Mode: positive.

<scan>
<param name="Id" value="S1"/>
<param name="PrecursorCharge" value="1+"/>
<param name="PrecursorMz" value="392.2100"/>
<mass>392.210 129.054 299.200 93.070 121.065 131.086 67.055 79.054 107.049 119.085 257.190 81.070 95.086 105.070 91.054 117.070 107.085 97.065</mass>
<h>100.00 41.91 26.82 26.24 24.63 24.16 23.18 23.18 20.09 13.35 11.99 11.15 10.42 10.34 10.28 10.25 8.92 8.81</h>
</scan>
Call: Ranked ion formulas (unconfirmed): C20H31N3O3P+ (score 0.46, explains 100%). Low-mass fragments fit 131.086 C10H11+, 129.054 C6H9O3+, 121.065 C8H9O+, 119.085 C9H11+, 117.070 C9H9+, 107.085 C8H11+, 107.049 C7H7O+, 105.070 C8H9+, 97.065 C6H9O+, 95.086 C7H11+, 93.070 C7H9+, 91.054 C7H7+, 81.070 C6H9+, 79.054 C6H7+, 67.055 C5H7+. Observed at 5.2 min.

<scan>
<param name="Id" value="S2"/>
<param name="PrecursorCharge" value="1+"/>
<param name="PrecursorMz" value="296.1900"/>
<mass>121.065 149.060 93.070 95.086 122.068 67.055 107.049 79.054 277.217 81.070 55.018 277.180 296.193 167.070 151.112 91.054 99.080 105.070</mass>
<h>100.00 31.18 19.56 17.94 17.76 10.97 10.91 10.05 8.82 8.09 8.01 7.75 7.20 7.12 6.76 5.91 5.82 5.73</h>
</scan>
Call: Ranked ion formulas (unconfirmed): C13H30NO4S+ (score 0.12, explains 82%). Low-mass fragments fit 105.070 C8H9+, 95.086 C7H11+, 93.070 C7H9+, 91.054 C7H7+, 81.070 C6H9+, 79.054 C6H7+, 67.055 C5H7+, 55.018 C3H3O+. Observed at 5.4 min.

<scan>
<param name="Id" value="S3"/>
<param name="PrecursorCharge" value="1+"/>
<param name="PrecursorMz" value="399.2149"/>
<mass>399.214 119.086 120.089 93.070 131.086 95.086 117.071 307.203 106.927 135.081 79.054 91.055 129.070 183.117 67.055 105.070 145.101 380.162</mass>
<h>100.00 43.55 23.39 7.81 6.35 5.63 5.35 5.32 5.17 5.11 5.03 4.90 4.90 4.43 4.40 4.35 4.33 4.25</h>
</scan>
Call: C22H32NaO5+; most likely C22H32O5 as [M+Na]+. No structure assigned. Observed at 5.5 min.
Peaks:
- 399.214 precursor
- 307.203 C20H28NaO+ (loss of C2H4O4)
- 183.117 C14H15+
- 145.101 C11H13+
- 135.081 C9H11O+
- 131.086 C10H11+
- 129.070 C10H9+
- 119.086 C9H11+
- 117.071 C9H9+
- 105.070 C8H9+
- 95.086 C7H11+
- 93.070 C7H9+
- 91.055 C7H7+
- 79.054 C6H7+
- 67.055 C5H7+

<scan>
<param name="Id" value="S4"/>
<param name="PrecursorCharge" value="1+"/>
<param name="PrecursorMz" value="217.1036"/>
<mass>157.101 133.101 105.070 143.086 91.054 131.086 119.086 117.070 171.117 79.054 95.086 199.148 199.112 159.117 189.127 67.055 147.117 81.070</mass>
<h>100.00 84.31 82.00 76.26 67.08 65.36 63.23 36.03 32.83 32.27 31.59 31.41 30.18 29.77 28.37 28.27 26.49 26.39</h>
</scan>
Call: Low-mass fragments fit 171.117 C13H15+, 159.117 C12H15+, 157.101 C12H13+, 143.086 C11H11+, 133.101 C10H13+, 131.086 C10H11+, 119.086 C9H11+, 117.070 C9H9+, 105.070 C8H9+, 91.054 C7H7+, 81.070 C6H9+, 79.054 C6H7+, 67.055 C5H7+. Observed at 5.7 min.

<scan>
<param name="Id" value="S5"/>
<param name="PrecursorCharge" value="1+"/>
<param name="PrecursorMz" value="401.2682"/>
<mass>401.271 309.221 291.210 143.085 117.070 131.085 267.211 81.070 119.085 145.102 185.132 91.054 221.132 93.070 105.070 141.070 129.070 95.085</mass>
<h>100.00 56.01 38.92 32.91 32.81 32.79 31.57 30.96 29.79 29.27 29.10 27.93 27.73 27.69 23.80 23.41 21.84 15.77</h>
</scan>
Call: A weak lead: MG 22:6;O, C25H38O5, [M+H-H2O]+. Observed at 5.9 min.
Peaks:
- 401.271 precursor
- 309.221 C22H29O+ (loss of C3H8O3)
- 291.210 C22H27+ (loss of C3H10O4)
- 267.211 C20H27+ (loss of C5H10O4)
- 185.132 C14H17+
- 145.102 C11H13+
- 143.085 C11H11+
- 141.070 C11H9+
- 131.085 C10H11+
- 129.070 C10H9+
- 119.085 C9H11+
- 117.070 C9H9+
- 105.070 C8H9+
- 95.085 C7H11+
- 93.070 C7H9+
- 91.054 C7H7+
- 81.070 C6H9+

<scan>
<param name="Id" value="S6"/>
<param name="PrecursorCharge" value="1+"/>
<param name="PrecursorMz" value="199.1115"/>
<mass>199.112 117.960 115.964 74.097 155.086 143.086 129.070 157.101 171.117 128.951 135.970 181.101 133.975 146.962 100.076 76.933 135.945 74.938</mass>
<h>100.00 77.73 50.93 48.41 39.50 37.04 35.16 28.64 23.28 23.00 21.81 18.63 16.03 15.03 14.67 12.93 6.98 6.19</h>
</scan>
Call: Ion formula C14H15O+; adduct and structure open. Possibly formed in the source. Observed at 5.9 min.

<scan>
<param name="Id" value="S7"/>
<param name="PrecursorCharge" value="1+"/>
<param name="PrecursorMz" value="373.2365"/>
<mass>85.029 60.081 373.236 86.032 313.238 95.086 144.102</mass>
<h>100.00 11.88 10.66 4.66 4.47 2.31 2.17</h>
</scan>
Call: Best ion formula, uncertain: C21H34NaO4+. Another ion of the same compound would help confirm this. Observed at 6.0 min.
Peaks:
- 373.236 precursor
- 313.238 C18H33O4+ (loss of C3HNa)
- 85.029 C4H5O2+

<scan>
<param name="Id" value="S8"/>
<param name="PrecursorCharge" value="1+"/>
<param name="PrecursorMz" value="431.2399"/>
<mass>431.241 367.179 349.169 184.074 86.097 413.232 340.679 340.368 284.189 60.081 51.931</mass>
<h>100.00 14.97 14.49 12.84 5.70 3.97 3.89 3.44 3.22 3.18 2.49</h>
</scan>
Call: Low-mass fragments fit 86.097 C5H12N+, 60.081 C3H10N+. Observed at 6.0 min.

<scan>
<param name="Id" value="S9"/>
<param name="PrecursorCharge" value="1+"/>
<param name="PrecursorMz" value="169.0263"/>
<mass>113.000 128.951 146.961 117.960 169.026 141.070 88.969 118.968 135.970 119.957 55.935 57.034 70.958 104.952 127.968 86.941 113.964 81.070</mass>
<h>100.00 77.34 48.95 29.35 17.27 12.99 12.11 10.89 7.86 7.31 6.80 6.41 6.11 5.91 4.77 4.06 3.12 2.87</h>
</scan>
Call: Best ion formula, uncertain: C4H10O5P+. The call may need more than this one scan. Some main peaks are unassigned, so the spectrum may be mixed. Observed at 7.5 min.

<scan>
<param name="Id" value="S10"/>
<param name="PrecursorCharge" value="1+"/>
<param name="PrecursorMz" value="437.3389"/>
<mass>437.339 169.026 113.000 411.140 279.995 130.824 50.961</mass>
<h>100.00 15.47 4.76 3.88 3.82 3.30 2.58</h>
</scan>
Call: Ranked ion formulas (unconfirmed): C23H50O5P+ (score 0.12, explains 45%). Observed at 9.1 min.

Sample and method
Species: Mus musculus
Acquired on: Q Exactive
Study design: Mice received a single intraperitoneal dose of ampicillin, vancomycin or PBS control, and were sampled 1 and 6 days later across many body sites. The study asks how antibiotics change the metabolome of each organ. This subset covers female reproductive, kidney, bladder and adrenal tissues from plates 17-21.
Material: kidney
Sex: female
Extract: methanol-water (1:1)
Method: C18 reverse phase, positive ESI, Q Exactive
Dataset: ABX 3D Mouse Plates 17-21
Keywords: Antibiotics, mouse models
